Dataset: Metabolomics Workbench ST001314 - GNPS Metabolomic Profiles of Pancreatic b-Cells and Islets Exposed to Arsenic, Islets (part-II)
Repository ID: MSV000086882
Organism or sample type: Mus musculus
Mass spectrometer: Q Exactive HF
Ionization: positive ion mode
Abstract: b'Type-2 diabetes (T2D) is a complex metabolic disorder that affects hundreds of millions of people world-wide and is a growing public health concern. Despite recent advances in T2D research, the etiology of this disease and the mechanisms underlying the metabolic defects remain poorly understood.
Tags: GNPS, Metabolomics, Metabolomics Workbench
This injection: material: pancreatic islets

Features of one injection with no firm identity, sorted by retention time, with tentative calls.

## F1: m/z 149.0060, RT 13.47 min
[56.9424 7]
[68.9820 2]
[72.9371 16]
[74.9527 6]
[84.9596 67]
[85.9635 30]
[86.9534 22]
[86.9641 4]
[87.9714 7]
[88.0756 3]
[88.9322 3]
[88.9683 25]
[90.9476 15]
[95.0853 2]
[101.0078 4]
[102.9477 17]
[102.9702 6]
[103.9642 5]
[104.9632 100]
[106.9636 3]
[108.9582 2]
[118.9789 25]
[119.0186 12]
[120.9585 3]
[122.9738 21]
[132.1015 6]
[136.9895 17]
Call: Likely inorganic or metal-containing ion. (p = 0.80)

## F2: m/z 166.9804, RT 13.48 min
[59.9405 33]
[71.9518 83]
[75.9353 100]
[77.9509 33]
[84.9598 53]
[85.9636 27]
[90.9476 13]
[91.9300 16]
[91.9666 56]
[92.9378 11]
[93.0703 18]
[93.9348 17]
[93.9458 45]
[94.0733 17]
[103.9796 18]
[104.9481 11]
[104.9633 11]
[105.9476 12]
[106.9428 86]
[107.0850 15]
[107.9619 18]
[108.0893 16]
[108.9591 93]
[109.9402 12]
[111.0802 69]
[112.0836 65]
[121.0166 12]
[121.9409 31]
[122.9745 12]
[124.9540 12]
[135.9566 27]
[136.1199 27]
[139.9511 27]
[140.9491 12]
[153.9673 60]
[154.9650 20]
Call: Likely inorganic or metal-containing ion. (p = 0.80)

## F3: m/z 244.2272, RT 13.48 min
[55.0545 5] [C4H7+]
[57.0702 11] [C4H9+]
[59.0493 9] [C3H7O+]
[67.0542 6] [C5H7+]
[69.0700 14] [C5H9+]
[81.0694 4] [C6H9+]
[83.0855 14] [C6H11+]
[84.9596 6]
[93.0697 13] [C7H9+]
[95.0855 76] [C7H11+]
[97.0646 21] [C6H9O+]
[97.1009 4] [C7H13+]
[107.0856 28] [C8H11+]
[109.1012 53] [C8H13+]
[111.0804 9] [C7H11O+]
[119.0853 6] [C9H11+]
[121.1012 22] [C9H13+]
[123.1157 3]
[125.0962 13] [C8H13O+]
[135.1168 100]
[136.1206 3]
[139.1120 4]
[149.1329 11] [C11H17+ (C3H13NO2 lost)]
[151.1486 7] [C11H19+ (C3H11NO2 lost)]
[153.1274 71]
[153.1557 4]
[157.0972 16]
[163.1502 3]
[167.1428 4] [C11H19O+ (C3H11NO lost)]
[191.1791 23] [C14H23+ (2 H2O + NH3 lost)]
[198.9876 3]
[201.0228 4]
[209.1899 21] [C14H25O+ (H2O + NH3 lost)]
[226.1797 6]
[231.0421 4]
Call: C14H30NO2+; most likely C14H26O2 as [M+NH4]+. No structure assigned. (p = 0.81)

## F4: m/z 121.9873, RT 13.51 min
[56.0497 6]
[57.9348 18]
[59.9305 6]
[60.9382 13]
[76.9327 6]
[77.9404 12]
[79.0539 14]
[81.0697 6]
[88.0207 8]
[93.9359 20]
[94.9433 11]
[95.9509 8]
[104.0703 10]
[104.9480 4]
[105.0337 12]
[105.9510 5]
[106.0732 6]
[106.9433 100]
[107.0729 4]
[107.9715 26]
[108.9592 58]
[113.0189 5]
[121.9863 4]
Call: Likely inorganic or metal-containing ion. (p = 0.80)

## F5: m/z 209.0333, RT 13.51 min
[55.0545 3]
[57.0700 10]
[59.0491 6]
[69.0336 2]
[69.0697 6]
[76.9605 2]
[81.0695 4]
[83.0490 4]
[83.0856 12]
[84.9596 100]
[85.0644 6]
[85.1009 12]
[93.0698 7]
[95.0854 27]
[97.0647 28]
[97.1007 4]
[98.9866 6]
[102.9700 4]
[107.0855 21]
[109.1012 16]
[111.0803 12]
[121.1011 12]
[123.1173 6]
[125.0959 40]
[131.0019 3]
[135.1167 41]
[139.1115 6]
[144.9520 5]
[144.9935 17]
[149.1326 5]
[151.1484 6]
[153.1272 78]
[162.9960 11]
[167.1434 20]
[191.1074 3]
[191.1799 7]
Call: No confident formula. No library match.

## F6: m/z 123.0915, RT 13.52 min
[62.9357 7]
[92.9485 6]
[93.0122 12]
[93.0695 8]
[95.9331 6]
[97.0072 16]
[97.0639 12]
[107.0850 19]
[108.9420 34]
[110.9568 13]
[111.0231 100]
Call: No confident formula. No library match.

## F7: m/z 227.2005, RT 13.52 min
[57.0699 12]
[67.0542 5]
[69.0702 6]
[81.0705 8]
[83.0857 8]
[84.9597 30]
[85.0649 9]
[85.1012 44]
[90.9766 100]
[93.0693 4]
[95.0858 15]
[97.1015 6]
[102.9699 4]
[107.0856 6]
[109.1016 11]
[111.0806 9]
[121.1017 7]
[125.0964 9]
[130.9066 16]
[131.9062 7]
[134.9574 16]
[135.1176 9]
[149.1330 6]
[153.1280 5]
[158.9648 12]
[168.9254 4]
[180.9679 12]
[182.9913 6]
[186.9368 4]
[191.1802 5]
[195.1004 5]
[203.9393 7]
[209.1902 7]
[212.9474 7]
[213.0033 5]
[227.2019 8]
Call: C14H27O2+; most likely C14H26O2 as [M+H]+. No structure assigned. Some main peaks are unassigned, so the spectrum may be mixed.

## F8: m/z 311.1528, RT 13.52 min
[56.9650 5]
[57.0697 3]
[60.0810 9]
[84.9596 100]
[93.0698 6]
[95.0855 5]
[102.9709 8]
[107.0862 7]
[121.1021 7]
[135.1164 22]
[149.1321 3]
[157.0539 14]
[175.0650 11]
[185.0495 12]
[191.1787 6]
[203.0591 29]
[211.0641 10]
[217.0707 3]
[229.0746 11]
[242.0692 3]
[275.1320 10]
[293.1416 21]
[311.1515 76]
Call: Losses from the precursor: H2O to 293.1416. No confident formula. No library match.

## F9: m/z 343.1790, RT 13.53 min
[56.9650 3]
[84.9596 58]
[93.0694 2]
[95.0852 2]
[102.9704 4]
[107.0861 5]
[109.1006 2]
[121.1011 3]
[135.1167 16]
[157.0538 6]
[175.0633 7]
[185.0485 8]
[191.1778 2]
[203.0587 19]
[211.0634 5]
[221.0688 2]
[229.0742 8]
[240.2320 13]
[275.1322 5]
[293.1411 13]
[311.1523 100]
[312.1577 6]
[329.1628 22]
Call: Losses from the precursor: CH4O to 311.1523. No confident formula. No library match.

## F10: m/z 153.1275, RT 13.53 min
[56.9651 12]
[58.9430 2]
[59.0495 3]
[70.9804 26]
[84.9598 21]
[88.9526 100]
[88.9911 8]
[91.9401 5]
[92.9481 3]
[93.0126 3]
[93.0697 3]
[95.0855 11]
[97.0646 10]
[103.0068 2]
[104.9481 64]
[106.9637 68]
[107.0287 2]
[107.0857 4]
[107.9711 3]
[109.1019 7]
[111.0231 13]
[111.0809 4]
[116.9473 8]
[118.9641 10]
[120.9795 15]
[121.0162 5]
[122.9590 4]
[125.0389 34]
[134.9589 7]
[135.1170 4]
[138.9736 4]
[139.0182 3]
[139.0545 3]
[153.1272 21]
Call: Best ion formula, uncertain: C10H17O+. Another ion of the same compound would help confirm this. Some main peaks are unassigned, so the spectrum may be mixed.

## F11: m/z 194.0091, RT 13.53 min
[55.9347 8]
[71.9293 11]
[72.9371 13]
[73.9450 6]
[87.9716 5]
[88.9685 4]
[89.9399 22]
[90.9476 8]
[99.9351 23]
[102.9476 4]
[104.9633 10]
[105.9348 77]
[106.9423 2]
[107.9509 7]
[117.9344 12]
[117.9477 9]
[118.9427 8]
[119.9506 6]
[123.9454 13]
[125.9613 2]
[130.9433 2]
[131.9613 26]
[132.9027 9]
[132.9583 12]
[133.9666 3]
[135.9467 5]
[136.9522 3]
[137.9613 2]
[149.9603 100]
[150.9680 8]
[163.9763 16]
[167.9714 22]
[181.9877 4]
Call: Likely inorganic or metal-containing ion. (p = 0.80)

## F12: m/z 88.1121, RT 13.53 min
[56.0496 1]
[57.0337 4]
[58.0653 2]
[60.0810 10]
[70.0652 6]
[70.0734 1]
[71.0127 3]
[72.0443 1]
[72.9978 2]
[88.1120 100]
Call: C5H14N+; most likely C5H13N as [M+H]+. No structure assigned.

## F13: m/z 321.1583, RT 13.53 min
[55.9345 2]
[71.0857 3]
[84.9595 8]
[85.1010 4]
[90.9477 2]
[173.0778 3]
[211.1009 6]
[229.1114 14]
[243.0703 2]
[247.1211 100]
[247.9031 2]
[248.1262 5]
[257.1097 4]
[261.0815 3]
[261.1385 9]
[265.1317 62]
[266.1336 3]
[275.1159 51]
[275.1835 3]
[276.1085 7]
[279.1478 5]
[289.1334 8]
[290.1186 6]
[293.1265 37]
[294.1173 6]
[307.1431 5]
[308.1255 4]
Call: Losses from the precursor: C2H4 to 293.1265, C2H6O to 275.1159. No confident formula. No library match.

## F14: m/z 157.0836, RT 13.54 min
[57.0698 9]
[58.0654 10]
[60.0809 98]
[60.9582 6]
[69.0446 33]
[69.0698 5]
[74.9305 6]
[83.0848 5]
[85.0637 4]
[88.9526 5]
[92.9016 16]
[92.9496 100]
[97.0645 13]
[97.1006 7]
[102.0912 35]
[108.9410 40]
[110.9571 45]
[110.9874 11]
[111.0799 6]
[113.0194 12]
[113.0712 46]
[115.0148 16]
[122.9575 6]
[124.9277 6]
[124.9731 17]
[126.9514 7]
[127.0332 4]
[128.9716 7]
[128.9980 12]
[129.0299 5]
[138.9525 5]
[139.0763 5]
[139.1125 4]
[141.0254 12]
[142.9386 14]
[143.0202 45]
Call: Best ion formula, uncertain: C6H14NaO3+. This spectrum alone may not be enough to confirm it.

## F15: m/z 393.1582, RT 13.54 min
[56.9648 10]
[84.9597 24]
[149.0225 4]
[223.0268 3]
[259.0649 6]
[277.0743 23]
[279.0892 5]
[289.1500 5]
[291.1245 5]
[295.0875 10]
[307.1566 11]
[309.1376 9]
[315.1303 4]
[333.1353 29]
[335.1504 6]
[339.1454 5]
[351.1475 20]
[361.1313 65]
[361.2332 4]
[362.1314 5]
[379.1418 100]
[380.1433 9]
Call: Losses from the precursor: CH4O to 361.1313, C2H2O to 351.1475, C3H2O3 to 307.1566. No confident formula. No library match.
